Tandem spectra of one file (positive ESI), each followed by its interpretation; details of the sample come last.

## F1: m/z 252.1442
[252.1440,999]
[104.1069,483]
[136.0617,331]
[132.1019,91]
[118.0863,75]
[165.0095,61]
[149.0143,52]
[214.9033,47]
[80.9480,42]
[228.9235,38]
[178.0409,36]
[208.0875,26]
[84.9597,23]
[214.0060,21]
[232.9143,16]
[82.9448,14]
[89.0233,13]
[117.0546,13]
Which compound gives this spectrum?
By mass alone: 136.0617 C5H6N5+, 132.1019 C6H14NO2+, 118.0863 C5H12NO2+, 104.1069 C5H14NO+. Eluted at 0.3 min.

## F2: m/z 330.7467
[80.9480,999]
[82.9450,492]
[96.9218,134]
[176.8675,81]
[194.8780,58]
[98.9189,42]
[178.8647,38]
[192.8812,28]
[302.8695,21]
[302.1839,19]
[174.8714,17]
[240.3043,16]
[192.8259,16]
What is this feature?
Likely inorganic or metal-containing ion. (p = 0.80). Eluted at 0.3 min.

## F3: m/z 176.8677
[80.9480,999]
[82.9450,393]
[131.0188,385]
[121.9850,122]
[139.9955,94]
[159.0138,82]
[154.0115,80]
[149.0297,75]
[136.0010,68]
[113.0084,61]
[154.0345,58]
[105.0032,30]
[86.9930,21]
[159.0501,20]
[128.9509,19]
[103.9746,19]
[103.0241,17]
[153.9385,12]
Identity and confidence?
Likely inorganic or metal-containing ion. A better scan would help confirm this. (p = 0.78). Eluted at 0.4 min.

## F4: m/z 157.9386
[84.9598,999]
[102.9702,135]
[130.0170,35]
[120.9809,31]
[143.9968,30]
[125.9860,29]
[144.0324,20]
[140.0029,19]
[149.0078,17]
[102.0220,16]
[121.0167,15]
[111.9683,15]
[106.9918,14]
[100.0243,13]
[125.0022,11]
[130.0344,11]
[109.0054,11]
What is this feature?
Likely inorganic or metal-containing ion. (p = 0.80). Eluted at 0.4 min.

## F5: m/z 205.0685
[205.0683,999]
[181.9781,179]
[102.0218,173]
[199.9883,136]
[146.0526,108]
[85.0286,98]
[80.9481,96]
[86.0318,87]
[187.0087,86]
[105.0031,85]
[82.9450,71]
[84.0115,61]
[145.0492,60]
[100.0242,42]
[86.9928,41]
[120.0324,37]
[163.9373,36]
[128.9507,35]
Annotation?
Tentative composition C6H14NaO6+. The call may need more than this one scan. Eluted at 0.4 min.

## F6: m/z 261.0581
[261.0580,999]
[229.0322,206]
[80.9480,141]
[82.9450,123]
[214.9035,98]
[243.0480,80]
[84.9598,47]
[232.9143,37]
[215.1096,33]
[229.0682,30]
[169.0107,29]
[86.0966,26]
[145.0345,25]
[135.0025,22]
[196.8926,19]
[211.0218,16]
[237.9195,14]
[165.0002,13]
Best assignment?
Precursor loses H2O to 243.0480, CH4O to 229.0322. Eluted at 0.4 min.

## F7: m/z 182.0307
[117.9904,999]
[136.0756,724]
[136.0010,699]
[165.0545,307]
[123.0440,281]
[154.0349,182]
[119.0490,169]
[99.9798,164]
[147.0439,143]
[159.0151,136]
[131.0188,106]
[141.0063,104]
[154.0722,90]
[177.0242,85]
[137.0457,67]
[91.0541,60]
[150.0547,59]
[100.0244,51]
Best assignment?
Precursor loses CO to 154.0349. Eluted at 0.4 min.

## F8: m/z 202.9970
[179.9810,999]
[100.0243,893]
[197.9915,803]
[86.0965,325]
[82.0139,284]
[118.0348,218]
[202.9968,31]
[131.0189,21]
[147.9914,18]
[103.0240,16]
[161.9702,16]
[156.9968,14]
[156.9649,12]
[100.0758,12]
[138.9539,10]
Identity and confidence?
Probably not a sample metabolite as such: magnesium adduct ion, MgC4H7N2O4S+. (p = 0.50). Eluted at 0.4 min.

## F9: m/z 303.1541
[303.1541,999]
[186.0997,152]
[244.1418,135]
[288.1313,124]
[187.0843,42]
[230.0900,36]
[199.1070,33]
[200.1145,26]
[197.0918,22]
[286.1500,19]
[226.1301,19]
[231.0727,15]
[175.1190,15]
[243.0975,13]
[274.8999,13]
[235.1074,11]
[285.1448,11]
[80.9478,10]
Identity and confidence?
Tentatively COC1=C(NCC(C)O)CC(O)(CO)CC1=NCC(=O)O or a related isomer (C13H22N2O6, [M+H]+). (p = 0.52). Eluted at 0.4 min.
Candidates for C13H22N2O6 [M+H]+, with the chance of each: 0.30 Palythinol, COC1=C(NC(C)CO)CC(O)(CO)CC1=NCC(=O)O; 0.19 COC1=C(NCC(C)O)CC(O)(CO)CC1=NCC(=O)O; 0.09 CN=C1CC(O)(CO)CC(NC(C(=O)O)C(C)O)=C1OC; 0.42 something else
Assigned peaks: 303.1541 C13H23N2O6+ (precursor); 288.1313 C12H20N2O6+•; 285.1448 C13H21N2O5+; 243.0975 C10H15N2O5+; 235.1074 C12H15N2O3+; 230.0900 C9H14N2O5+•; 226.1301 C11H18N2O3+•; 199.1070 C9H15N2O3+; 197.0918 C9H13N2O3+

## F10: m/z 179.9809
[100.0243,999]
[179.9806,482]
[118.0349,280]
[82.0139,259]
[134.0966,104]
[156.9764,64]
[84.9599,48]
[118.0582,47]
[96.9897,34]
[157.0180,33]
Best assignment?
Precursor loses SO3 to 100.0243. Eluted at 0.5 min.

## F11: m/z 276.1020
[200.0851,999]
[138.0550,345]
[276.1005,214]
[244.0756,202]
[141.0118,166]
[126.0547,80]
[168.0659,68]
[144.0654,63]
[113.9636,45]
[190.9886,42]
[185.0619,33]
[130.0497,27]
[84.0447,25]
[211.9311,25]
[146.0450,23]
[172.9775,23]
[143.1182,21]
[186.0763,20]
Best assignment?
Precursor loses CH4O to 244.0756. By mass alone: 168.0659 C8H10NO3+, 144.0654 C6H10NO3+, 138.0550 C7H8NO2+. Eluted at 0.5 min.

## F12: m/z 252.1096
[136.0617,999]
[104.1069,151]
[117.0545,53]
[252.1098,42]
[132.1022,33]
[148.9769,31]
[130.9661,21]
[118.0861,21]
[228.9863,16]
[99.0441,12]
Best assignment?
[M+H]+ of C10H13N5O3; best candidate, uncertain: Deoxyadenosine, Nc1ncnc2c1ncn2C1CC(O)C(CO)O1. (p = 0.55). Eluted at 0.5 min.
Candidates for C10H13N5O3 [M+H]+, with the chance of each: 0.55 Deoxyadenosine, Nc1ncnc2c1ncn2C1CC(O)C(CO)O1; 0.05 5'-deoxyadenosine, CC1OC(n2cnc3c(N)ncnc32)C(O)C1O; 0.40 something else
Assigned peaks: 252.1098 C10H14N5O3+ (precursor); 136.0617 C5H6N5+; 117.0545 C5H9O3+

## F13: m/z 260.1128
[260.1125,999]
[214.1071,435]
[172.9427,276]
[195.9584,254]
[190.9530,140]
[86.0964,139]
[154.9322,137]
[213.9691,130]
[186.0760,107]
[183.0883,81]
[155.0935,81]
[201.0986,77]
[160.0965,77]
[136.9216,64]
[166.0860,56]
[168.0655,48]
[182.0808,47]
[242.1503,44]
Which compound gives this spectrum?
C11H18NO6+; most likely C11H17NO6 as [M+H]+. No structure assigned. (p = 0.85). Eluted at 0.6 min.
Candidates for C11H17NO6 [M+H]+, with the chance of each: 0.12 COC1=C(NC(C)C(=O)O)CC(O)(CO)CC1=O; 0.03 COC1=C(N(C)CC(=O)O)CC(O)(CO)CC1=O (in silico); 0.85 something else
Assigned peaks: 260.1125 C11H18NO6+ (precursor); 214.1071 C10H16NO4+; 186.0760 C8H12NO4+; 183.0883 C9H13NO3+•; 182.0808 C9H12NO3+; 168.0655 C8H10NO3+; 166.0860 C9H12NO2+; 160.0965 C7H14NO3+; 86.0964 C5H12N+

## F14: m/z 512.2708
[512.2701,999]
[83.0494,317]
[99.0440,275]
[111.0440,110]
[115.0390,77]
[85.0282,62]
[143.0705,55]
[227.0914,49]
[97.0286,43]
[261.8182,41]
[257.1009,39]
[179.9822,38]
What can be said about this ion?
Ranked ion formulas (unconfirmed): C22H42NO12+ 0.87. If C22H42NO12+: fragment formulas: 257.1009 C12H17O6+, 227.0914 C11H15O5+, 143.0705 C7H11O3+, 115.0390 C5H7O3+, 111.0440 C6H7O2+, 99.0440 C5H7O2+, 97.0286 C5H5O2+, 85.0282 C4H5O2+, 83.0494 C5H7O+. Eluted at 2.1 min.

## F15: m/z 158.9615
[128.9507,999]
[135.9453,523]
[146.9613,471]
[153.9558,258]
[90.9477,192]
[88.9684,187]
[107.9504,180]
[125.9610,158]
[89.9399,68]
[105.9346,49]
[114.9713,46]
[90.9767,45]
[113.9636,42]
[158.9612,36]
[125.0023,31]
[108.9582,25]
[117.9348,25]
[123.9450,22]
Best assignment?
Likely inorganic or metal-containing ion. (p = 0.80). Eluted at 2.3 min.

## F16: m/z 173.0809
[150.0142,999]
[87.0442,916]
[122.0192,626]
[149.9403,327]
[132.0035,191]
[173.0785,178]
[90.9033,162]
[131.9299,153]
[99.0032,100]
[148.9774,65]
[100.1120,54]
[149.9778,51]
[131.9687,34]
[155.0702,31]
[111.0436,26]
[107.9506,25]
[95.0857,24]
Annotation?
Tentative composition C8H13O4+. Possibly formed in the source. Some main peaks are unassigned, so the spectrum may be mixed. Eluted at 2.5 min.

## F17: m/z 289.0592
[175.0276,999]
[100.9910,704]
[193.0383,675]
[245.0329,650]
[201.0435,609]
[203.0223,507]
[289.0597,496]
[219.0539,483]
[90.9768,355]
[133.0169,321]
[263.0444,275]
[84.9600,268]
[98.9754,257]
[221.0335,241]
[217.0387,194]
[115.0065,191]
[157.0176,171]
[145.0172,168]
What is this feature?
Probably not a sample metabolite as such: calcium adduct ion, CaC10H17O7+. (p = 0.75). Eluted at 2.6 min.

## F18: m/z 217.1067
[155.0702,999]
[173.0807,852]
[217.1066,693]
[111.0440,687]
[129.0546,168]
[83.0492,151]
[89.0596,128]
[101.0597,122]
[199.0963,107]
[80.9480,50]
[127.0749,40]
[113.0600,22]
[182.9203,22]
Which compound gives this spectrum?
[M+H]+ of C10H16O5; best candidate, uncertain: Lactone G (AA-DEG), O=C1CCCCC(=O)OCCOCCO1. (p = 0.62). Eluted at 2.6 min.
Candidates for C10H16O5 [M+H]+, with the chance of each: 0.62 Lactone G (AA-DEG), O=C1CCCCC(=O)OCCOCCO1; 0.38 something else
Assigned peaks: 217.1066 C10H17O5+ (precursor); 199.0963 C10H15O4+; 173.0807 C8H13O4+; 155.0702 C8H11O3+; 129.0546 C6H9O3+; 127.0749 C7H11O2+; 111.0440 C6H7O2+; 101.0597 C5H9O2+; 89.0596 C4H9O2+; 83.0492 C5H7O+

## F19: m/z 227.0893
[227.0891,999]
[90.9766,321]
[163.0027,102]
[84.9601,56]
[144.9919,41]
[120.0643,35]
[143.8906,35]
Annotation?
Ion formula C9H16NaO5+; adduct and structure open. This ion alone may not settle the call. Eluted at 2.7 min.

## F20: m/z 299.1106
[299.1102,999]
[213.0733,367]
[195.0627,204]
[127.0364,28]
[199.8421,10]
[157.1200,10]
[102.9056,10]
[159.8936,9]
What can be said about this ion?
[M+Na]+ of C12H20O7, probably 3R-[3R-(3R-Hydroxybutyryloxy)-butyryloxy)buteric acid, CC(O)CC(=O)OC(C)CC(=O)OC(C)CC(=O)O. (p = 0.71). Eluted at 2.8 min.
Candidates for C12H20O7 [M+Na]+, with the chance of each: 0.71 3R-[3R-(3R-Hydroxybutyryloxy)-butyryloxy)buteric acid, CC(O)CC(=O)OC(C)CC(=O)OC(C)CC(=O)O; 0.29 something else
Assigned peaks: 299.1102 C12H20NaO7+ (precursor); 213.0733 C8H14NaO5+; 195.0627 C8H12NaO4+; 127.0364 C4H8NaO3+

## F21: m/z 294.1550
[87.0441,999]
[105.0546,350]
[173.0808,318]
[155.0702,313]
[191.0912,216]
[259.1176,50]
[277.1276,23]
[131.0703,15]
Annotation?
[M+NH4]+ of C12H20O7; best candidate, uncertain: 3R-[3R-(3R-Hydroxybutyryloxy)-butyryloxy)buteric acid, CC(O)CC(=O)OC(C)CC(=O)OC(C)CC(=O)O. (p = 0.70). Eluted at 2.8 min.
Candidates for C12H20O7 [M+NH4]+, with the chance of each: 0.70 3R-[3R-(3R-Hydroxybutyryloxy)-butyryloxy)buteric acid, CC(O)CC(=O)OC(C)CC(=O)OC(C)CC(=O)O; 0.30 something else
Assigned peaks: 259.1176 C12H19O6+; 191.0912 C8H15O5+; 173.0808 C8H13O4+; 155.0702 C8H11O3+; 105.0546 C4H9O3+; 87.0441 C4H7O2+

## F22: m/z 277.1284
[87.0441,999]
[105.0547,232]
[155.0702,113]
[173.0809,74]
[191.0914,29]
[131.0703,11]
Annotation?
[M+H]+ of C12H20O7; best candidate, uncertain: 3R-[3R-(3R-Hydroxybutyryloxy)-butyryloxy)buteric acid, CC(O)CC(=O)OC(C)CC(=O)OC(C)CC(=O)O. (p = 0.54). Eluted at 2.8 min.
Candidates for C12H20O7 [M+H]+, with the chance of each: 0.54 3R-[3R-(3R-Hydroxybutyryloxy)-butyryloxy)buteric acid, CC(O)CC(=O)OC(C)CC(=O)OC(C)CC(=O)O; 0.46 something else
Assigned peaks: 173.0809 C8H13O4+; 155.0702 C8H11O3+; 105.0547 C4H9O3+; 87.0441 C4H7O2+

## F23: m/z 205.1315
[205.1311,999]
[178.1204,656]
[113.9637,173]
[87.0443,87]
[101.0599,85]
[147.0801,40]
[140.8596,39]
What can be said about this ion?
Tentative composition C10H18N2NaO+. (p = 0.51). Eluted at 3.0 min.
Assigned peaks: 205.1311 C10H18N2NaO+ (precursor); 178.1204 C9H17NNaO+

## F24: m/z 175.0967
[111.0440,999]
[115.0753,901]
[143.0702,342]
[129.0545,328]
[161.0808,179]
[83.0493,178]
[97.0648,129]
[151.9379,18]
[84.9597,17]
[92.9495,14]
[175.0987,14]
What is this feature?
[M+H]+ of C8H14O4, probably Dimethyl adipate, COC(=O)CCCCC(=O)OC. Class: Fatty Acyls. (p = 0.75). Eluted at 3.1 min.
Candidates for C8H14O4 [M+H]+, with the chance of each: 0.75 Dimethyl adipate, COC(=O)CCCCC(=O)OC; 0.25 something else
Assigned peaks: 161.0808 C7H13O4+; 143.0702 C7H11O3+; 129.0545 C6H9O3+; 115.0753 C6H11O2+ (piece *CCCCC(=O)OC); 111.0440 C6H7O2+; 97.0648 C6H9O+; 83.0493 C5H7O+

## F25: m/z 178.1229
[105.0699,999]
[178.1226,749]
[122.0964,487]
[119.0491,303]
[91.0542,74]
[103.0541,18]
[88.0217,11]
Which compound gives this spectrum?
[M+H]+ of C11H15NO, probably N-Phenethylpropionamide, CCC(=O)NCCc1ccccc1. (p = 0.77). Eluted at 3.1 min.
Candidates for C11H15NO [M+H]+, with the chance of each: 0.77 N-Phenethylpropionamide, CCC(=O)NCCc1ccccc1; 0.23 something else
Assigned peaks: 178.1226 C11H16NO+ (precursor); 122.0964 C8H12N+ (piece *NCCc1ccccc1); 119.0491 C8H7O+; 105.0699 C8H9+ (piece *CCc1ccccc1); 91.0542 C7H7+ benzyl/tropylium

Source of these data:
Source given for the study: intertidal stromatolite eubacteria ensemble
Acquired on: Q Exactive
Study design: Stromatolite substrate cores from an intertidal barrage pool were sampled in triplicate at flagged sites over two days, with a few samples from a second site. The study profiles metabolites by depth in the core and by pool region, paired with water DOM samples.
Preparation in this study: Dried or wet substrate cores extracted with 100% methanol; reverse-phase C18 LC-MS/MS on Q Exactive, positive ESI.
Material: stromatolite substrate core
Extract: methanol (100%)
Core depth: top
Method: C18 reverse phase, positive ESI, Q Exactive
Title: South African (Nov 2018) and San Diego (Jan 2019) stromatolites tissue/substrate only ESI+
